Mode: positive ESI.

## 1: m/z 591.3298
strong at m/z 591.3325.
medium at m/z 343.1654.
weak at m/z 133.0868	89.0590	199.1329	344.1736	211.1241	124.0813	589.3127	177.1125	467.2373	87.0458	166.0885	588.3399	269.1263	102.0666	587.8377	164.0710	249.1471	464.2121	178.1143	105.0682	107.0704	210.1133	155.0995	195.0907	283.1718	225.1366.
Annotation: Fragments with one fitting formula: 107.0704 C4H11O3+, 89.0590 C4H9O2+. Commonly read as 89.0590 (polyethylene glycol unit), though other structures fit. No confident formula. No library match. Retention time: 2.9 min.

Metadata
Sample origin: Homo sapiens
Mass spectrometer: maXis
This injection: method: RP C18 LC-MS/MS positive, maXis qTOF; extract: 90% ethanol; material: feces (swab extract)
Data set: AMG 500 antibiotics 09222016
Keywords: Fecal, American Gut, antibiotic
